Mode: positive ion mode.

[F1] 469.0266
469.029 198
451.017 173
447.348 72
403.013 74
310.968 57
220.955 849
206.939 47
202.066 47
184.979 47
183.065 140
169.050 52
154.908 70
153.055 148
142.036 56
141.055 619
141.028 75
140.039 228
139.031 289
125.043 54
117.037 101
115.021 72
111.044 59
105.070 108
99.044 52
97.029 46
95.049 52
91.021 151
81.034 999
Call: Small ions: 153.055 C8H9O3+, 141.055 C7H9O3+, 111.044 C6H7O2+, 105.070 C8H9+, 99.044 C5H7O2+, 95.049 C6H7O+, 81.034 C5H5O+. Formula: undetermined. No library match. tR 6.4 min.

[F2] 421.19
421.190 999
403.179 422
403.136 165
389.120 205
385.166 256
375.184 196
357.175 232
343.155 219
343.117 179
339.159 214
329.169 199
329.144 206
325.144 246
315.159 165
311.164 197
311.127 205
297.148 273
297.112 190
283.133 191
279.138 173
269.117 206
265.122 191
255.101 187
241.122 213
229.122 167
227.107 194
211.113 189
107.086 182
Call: Reads as calcium adduct ion (CaC18H36NO5Cl+). tR 6.1 min.

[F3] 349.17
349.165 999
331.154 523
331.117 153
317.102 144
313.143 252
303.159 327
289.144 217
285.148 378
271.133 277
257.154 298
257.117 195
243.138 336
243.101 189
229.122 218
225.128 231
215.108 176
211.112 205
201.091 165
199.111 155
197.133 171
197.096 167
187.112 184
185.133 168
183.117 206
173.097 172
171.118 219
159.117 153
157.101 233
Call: Small ions: 159.117 C12H15+. Formula: undetermined. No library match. tR 6.2 min.

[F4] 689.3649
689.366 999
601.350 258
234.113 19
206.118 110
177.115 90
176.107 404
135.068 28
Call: Formula: undetermined. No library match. tR 6.3 min.

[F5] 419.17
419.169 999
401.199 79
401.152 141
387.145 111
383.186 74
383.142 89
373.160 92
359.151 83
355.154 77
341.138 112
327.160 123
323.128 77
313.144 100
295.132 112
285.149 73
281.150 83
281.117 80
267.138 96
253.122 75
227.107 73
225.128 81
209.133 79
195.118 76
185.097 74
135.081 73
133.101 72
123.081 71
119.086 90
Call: Reads as metal adduct ion. tR 6.2 min.

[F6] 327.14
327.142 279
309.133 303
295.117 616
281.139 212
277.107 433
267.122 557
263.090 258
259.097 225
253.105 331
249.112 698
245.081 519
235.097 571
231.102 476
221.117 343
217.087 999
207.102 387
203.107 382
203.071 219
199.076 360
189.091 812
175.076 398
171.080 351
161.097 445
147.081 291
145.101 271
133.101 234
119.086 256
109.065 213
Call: Reads as calcium adduct ion (CaC16H28O2Cl+). tR 6.2 min.

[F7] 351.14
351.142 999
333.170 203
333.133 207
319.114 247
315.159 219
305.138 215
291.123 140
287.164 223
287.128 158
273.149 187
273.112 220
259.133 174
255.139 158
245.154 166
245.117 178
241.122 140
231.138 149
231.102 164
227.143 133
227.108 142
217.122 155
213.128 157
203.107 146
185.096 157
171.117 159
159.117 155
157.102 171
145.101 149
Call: Reads as calcium adduct ion (CaC18H28O2Cl+). tR 6.4 min.

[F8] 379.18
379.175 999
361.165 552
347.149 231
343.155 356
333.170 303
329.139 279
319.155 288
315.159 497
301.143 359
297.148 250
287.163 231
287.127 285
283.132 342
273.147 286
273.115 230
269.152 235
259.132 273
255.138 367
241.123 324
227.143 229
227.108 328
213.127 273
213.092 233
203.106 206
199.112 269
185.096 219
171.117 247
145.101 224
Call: Reads as calcium adduct ion (CaC16H34NO4Cl+). tR 6.5 min.

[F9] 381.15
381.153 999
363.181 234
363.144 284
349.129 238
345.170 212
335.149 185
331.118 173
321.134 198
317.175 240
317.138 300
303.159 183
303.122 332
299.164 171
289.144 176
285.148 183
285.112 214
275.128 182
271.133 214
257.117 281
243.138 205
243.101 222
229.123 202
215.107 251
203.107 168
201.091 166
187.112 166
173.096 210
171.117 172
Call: Reads as calcium adduct ion (CaC14H31NO6S+). tR 6.1 min.

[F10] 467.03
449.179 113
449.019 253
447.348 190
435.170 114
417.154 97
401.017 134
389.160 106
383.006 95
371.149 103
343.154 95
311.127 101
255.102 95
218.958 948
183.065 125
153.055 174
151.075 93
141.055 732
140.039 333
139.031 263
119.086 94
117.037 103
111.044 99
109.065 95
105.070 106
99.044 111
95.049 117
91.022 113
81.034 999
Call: Small ions: 153.055 C8H9O3+, 141.055 C7H9O3+, 119.086 C9H11+, 111.044 C6H7O2+, 109.065 C7H9O+, 105.070 C8H9+, 99.044 C5H7O2+, 95.049 C6H7O+, 81.034 C5H5O+. Formula: undetermined. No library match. tR 6.6 min.

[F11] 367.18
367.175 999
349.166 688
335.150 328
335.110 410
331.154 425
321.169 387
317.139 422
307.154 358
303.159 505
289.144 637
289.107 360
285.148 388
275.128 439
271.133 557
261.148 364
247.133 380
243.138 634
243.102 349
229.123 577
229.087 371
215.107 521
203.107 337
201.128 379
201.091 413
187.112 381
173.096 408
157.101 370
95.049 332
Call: Reads as calcium adduct ion (CaC18H31O5+). tR 6.6 min.

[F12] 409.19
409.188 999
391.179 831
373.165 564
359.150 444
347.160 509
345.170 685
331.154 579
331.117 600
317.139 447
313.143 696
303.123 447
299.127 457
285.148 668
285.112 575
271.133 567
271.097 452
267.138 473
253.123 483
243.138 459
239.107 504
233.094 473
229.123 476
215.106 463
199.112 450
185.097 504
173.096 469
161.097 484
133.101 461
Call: Reads as calcium adduct ion (CaC17H36NO5Cl+). tR 6.2 min.

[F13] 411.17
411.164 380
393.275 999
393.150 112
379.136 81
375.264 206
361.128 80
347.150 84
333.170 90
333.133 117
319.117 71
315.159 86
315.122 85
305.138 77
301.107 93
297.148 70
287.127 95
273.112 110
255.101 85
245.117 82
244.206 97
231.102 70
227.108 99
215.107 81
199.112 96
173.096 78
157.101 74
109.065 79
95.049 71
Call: Reads as calcium adduct ion (CaC16H34NO6Cl+). This scan alone may not settle the call. tR 6.6 min.

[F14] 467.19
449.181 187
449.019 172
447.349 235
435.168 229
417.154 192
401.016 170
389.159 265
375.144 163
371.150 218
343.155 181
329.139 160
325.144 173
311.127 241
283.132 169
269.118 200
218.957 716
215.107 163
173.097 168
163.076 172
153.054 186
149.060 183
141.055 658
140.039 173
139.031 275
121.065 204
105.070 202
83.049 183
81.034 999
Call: Small ions: 141.055 C7H9O3+, 121.065 C8H9O+, 105.070 C8H9+, 83.049 C5H7O+, 81.034 C5H5O+. Formula: undetermined. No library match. tR 6.6 min.

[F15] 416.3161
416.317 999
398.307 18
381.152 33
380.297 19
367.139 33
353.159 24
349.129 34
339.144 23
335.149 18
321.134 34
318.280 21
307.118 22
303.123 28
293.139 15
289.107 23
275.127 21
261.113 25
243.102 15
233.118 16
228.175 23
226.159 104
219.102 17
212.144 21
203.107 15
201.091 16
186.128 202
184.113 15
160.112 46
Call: Small ions: 160.112 C11H14N+. Formula: undetermined. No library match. tR 6.2 min.

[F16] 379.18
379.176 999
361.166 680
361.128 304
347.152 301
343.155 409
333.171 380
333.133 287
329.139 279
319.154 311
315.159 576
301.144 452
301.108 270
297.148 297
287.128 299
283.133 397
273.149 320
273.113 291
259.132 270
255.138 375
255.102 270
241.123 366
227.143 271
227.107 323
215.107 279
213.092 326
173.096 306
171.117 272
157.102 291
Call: Reads as calcium adduct ion (CaC16H34NO4Cl+). tR 6.1 min.

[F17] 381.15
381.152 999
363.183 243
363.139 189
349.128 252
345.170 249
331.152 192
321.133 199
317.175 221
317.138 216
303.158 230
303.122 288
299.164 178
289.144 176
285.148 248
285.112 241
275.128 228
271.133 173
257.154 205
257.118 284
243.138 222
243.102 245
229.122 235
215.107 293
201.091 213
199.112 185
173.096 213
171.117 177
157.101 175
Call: Reads as calcium adduct ion (CaC14H31NO6S+). tR 6.6 min.

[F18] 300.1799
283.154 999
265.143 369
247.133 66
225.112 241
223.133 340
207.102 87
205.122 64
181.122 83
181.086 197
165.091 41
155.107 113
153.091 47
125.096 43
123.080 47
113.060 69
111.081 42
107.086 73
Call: Small ions: 155.107 C9H15O2+, 113.060 C6H9O2+, 107.086 C8H11+. Formula: undetermined. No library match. tR 6.5 min.

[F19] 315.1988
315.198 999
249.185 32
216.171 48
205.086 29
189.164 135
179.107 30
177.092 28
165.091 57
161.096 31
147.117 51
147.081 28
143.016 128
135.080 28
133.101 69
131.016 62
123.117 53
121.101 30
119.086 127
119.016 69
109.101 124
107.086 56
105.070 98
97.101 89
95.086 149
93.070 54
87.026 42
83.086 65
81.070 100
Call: Small ions: 123.117 C9H15+, 121.101 C9H13+, 109.101 C8H13+, 107.086 C8H11+, 105.070 C8H9+, 97.101 C7H13+, 95.086 C7H11+, 93.070 C7H9+, 83.086 C6H11+, 81.070 C6H9+. Formula: undetermined. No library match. tR 6.1 min.

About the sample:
Source given for the study: environmental samples
Mass spectrometer: Q Exactive
Latitude and longitude as deposited: 34.85 N, 121.48 W
Extract: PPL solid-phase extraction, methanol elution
Material: seawater dissolved organic matter
Method: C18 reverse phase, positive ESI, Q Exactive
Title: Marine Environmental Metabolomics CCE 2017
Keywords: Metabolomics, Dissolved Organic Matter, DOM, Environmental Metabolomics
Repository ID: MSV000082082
